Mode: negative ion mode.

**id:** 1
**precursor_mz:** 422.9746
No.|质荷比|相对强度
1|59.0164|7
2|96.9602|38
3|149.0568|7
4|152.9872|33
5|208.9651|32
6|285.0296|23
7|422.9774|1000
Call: Reads as inorganic or metal-containing ion. Confidence 0.80. tR 2.1 min. Energy setting: 30.

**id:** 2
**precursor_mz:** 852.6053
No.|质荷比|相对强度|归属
1|778.5741|1000|C45H81NO7P- loss of C3H6O2
2|852.6132|104|precursor
Call: Likely the lipid PC O-38:5 (C46H84NO7P, [M+CH3COO]-). Confidence 0.78. tR 2.3 min. Energy setting: 30.

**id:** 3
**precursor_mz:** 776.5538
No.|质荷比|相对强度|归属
1|283.2371|9|
2|287.2711|6|C21H35-
3|301.2169|8|C20H29O2-
4|303.2296|6|C20H31O2-
5|303.2482|8|
6|327.2227|7|
7|327.2406|13|
8|329.2415|17|
9|331.2636|60|C22H35O2-
10|462.2786|14|C26H41NO4P-
11|702.5420|40|
12|716.5411|10|C43H75NO5P- loss of C2H4O2
13|726.5328|6|
14|774.5493|24|
15|776.5575|1000|precursor
Call: Best ion formula, uncertain: C45H79NO7P-. Confidence 0.53. tR 2.3 min. Energy setting: 30.

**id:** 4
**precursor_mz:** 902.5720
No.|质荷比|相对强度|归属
1|722.5138|1000|C41H73NO7P- loss of C6H12O6
Call: Best ion formula, uncertain: C47H85NO13P-. A better scan would help confirm this. Confidence 0.81. tR 2.3 min. Energy setting: 30.

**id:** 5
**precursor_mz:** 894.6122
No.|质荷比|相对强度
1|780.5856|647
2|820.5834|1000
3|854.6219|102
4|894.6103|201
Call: Likely the lipid PC 40:6 (C48H84NO8P, [M+CH3COO]-). The selected precursor is its M+2 isotope peak. Confidence 0.75. tR 2.3 min. Energy setting: 30.

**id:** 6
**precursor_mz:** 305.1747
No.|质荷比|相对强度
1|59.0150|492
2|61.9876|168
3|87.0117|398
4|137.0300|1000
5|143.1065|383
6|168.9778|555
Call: Best ion formula, uncertain: C18H25O4-. Some main peaks are unassigned, so the spectrum may be mixed. tR 2.2 min. Energy setting: 30.

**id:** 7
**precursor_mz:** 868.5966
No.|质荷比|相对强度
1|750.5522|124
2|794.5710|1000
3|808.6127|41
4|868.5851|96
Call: Best ion formula, uncertain: C48H87NO10P-. Confidence 0.82. tR 2.2 min. Energy setting: 30.

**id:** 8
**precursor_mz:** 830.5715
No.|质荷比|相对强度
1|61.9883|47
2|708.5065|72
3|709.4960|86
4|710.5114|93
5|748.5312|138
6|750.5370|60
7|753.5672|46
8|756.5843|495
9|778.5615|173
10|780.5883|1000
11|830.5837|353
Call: Best ion formula, uncertain: C48H81NO8P-. This ion alone may not settle the call. tR 2.2 min. Energy setting: 30.

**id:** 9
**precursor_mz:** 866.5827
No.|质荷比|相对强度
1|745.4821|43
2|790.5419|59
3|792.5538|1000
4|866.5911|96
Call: Tentatively the lipid PC 38:6 (C46H80NO8P, [M+CH3COO]-). The selected precursor is its M+2 isotope peak. Confidence 0.61. tR 2.3 min. Energy setting: 30.

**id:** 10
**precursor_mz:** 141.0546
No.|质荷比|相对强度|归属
1|41.0053|60|
2|59.0149|1000|C2H3O2- loss of C5H6O
3|69.0366|61|
Call: Likely formula C7H10O3 ([M-H]-, ion C7H9O3-). Confidence 0.87. tR 2.2 min. Energy setting: 30.

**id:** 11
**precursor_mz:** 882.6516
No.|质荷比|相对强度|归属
1|808.6180|1000|C47H87NO7P- loss of C3H6O2
2|882.6602|122|precursor
Call: Best ion formula, uncertain: C50H93NO9P-. Confidence 0.51. tR 2.3 min. Energy setting: 30.

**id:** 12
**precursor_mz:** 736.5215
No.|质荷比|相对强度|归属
1|303.2330|239|C20H31O2-
2|450.2998|24|C22H45NO6P-
3|736.5308|1000|precursor
Call: Best ion formula, uncertain: C42H75NO7P-. tR 2.3 min. Energy setting: 30.

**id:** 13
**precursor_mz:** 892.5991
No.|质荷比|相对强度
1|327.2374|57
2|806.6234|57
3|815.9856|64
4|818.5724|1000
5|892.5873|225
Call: Likely the lipid PC 40:6 (C48H84NO8P, [M+CH3COO]-). A better scan would help confirm this. Confidence 0.85. tR 2.2 min. Energy setting: 30.

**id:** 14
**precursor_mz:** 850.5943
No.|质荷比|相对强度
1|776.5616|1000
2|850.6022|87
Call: Likely the lipid PC O-38:6 (C46H82NO7P, [M+CH3COO]-). Confidence 0.85. tR 2.3 min. Energy setting: 30.

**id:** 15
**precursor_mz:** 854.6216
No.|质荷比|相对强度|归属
1|780.5891|1000|C45H83NO7P- loss of C3H6O2
2|854.6262|116|precursor
Call: Likely formula C46H86NO7P ([M+CH3COO]-, ion C48H89NO9P-). Class: Glycerophospholipids. Confidence 0.84. tR 2.3 min. Energy setting: 30.

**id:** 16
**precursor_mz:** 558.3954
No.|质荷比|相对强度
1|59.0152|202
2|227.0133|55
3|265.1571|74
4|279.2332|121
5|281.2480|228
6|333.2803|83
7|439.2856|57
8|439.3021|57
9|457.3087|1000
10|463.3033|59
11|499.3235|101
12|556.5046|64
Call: Precursor loses C3H9N to 499.3235. Low-mass fragments fit 59.0152 C2H3O2-. Tentative formulas, best first: C37H52NO3- 0.17. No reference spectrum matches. tR 2.2 min. Energy setting: 30.

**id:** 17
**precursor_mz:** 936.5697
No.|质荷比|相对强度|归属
1|327.2322|50|
2|862.5344|1000|C51H77NO8P- loss of C3H6O2
3|936.5778|64|precursor
Call: Likely the lipid PC 44:12 (C52H80NO8P, [M+CH3COO]-). Confidence 0.84. tR 2.2 min. Energy setting: 30.

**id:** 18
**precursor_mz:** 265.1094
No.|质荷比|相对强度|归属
1|79.9603|41|
2|96.9605|1000|HO4S- loss of C11H20O
Call: Likely formula C11H22O5S ([M-H]-, ion C11H21O5S-). A better scan would help confirm this. Confidence 0.91. The spectrum may be mixed. tR 2.2 min. Energy setting: 30.
Ranked candidates for C11H22O5S [M-H]-: 3-oxoundecyl hydrogen sulfate, CCCCCCCCC(=O)CCOS(=O)(=O)O (12%) | something else (88%)

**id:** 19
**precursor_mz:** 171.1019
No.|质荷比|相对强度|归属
1|43.0201|406|C2H3O- loss of C7H12O2
2|84.0091|708|
3|96.9582|304|
4|99.0800|1000|C6H11O- loss of C3H4O2
Call: Likely formula C9H16O3 ([M-H]-, ion C9H15O3-). Confidence 0.72. tR 2.2 min. Energy setting: 30.

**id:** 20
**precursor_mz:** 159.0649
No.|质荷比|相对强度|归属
1|41.0046|115|C2HO- loss of C5H10O3
2|59.0151|1000|C2H3O2- loss of C5H8O2
3|69.0338|298|C4H5O- loss of C3H6O3
Call: Likely formula C7H12O4 ([M-H]-, ion C7H11O4-). Confidence 0.90. tR 2.2 min. Energy setting: 30.

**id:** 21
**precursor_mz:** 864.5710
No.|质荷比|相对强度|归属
1|790.5376|1000|C45H77NO8P- loss of C3H6O2
Call: Composition C48H83NO10P-; not identified further. Class: Glycerophospholipids. A better scan would help confirm this. Confidence 0.95. tR 2.3 min. Energy setting: 30.

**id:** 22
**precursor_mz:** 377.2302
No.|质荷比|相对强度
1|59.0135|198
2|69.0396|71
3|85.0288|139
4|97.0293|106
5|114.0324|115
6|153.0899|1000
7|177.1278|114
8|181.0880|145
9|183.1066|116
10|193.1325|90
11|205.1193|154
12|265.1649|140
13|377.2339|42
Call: Likely formula C22H34O5 ([M-H]-, ion C22H33O5-). Some main peaks are unassigned, so the spectrum may be mixed. tR 2.2 min. Energy setting: 30.

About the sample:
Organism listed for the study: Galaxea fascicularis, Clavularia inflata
Acquired on: ABI Sciex 6600 TripleTOF
Time: 72 h
Material: whole coral holobiont
Treatment: heat stress (33 °C)
Method: HILIC, negative mode
This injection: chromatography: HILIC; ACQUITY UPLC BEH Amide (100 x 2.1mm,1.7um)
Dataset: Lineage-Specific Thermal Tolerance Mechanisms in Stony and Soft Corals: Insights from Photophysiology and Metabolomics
